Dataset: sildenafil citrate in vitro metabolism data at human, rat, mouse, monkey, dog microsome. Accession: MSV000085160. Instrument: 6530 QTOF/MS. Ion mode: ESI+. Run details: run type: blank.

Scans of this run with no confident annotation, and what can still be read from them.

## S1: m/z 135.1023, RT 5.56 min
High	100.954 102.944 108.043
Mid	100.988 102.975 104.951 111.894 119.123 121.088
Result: Tentative composition C6H15O3+. Some main peaks are unassigned, so the spectrum may be mixed.

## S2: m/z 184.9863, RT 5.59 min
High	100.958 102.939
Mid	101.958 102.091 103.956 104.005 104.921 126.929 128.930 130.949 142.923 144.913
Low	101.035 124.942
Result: Likely inorganic or metal-containing ion. (p = 0.65)

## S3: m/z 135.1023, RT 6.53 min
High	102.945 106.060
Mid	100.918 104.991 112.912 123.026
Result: Tentative composition C6H15O3+. Some main peaks are unassigned, so the spectrum may be mixed.

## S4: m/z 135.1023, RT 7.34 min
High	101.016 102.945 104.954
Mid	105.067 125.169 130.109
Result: Tentative composition C6H15O3+. Some main peaks are unassigned, so the spectrum may be mixed.

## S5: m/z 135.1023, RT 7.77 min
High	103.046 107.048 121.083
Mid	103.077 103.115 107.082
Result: Tentative composition C6H15O3+. Some main peaks are unassigned, so the spectrum may be mixed.

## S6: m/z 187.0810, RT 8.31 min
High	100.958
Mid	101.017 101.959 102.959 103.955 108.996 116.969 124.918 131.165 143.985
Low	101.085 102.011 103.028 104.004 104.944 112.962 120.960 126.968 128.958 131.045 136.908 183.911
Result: Likely inorganic or metal-containing ion. (p = 0.80)

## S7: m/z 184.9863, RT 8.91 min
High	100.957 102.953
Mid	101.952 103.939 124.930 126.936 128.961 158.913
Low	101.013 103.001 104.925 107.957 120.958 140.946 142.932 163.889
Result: Likely inorganic or metal-containing ion. (p = 0.65)

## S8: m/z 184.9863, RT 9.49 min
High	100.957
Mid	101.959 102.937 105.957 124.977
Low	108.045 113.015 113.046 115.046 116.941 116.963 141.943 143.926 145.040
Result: Likely inorganic or metal-containing ion. (p = 0.80)

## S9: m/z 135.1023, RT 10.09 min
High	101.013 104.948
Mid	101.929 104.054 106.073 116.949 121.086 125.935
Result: Tentative composition C6H15O3+. Some main peaks are unassigned, so the spectrum may be mixed.

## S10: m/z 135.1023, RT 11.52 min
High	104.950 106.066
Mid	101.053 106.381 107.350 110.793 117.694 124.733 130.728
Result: Ion formula C6H15O3+; adduct and structure open. This scan alone may not settle the call. Some main peaks are unassigned, so the spectrum may be mixed.

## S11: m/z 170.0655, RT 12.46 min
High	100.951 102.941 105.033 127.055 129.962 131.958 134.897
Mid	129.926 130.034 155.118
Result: No confident formula. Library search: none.

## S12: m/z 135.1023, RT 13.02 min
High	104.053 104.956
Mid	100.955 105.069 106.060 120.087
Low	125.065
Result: Tentative composition C6H15O3+. Some main peaks are unassigned, so the spectrum may be mixed.

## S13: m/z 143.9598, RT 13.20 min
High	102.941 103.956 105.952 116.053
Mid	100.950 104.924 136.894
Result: Likely inorganic or metal-containing ion. (p = 0.65)

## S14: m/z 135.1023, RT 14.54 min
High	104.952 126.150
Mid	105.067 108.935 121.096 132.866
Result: Tentative composition C6H15O3+. Some main peaks are unassigned, so the spectrum may be mixed.

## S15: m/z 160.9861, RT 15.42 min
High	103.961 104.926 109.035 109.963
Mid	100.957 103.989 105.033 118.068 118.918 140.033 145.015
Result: Likely inorganic or metal-containing ion. This scan alone may not settle the call. (p = 0.78)

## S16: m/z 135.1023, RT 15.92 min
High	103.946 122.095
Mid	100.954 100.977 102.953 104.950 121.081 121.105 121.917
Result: Tentative composition C6H15O3+. Some main peaks are unassigned, so the spectrum may be mixed.

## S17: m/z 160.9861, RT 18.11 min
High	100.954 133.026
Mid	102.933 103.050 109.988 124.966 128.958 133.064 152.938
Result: Likely inorganic or metal-containing ion. (p = 0.65)

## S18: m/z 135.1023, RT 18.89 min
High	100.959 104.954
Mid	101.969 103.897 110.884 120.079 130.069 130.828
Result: Tentative composition C6H15O3+. Some main peaks are unassigned, so the spectrum may be mixed.

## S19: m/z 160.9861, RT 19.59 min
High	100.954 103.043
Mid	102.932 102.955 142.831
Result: Likely inorganic or metal-containing ion. (p = 0.65)

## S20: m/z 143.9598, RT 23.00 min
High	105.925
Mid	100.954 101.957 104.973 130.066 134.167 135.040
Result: Likely inorganic or metal-containing ion. (p = 0.65)

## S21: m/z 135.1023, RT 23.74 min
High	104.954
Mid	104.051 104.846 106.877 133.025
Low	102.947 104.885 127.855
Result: Tentative composition C6H15O3+. Some main peaks are unassigned, so the spectrum may be mixed.

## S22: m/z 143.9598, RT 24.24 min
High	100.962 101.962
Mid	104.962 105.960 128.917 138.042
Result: Likely inorganic or metal-containing ion. (p = 0.65)
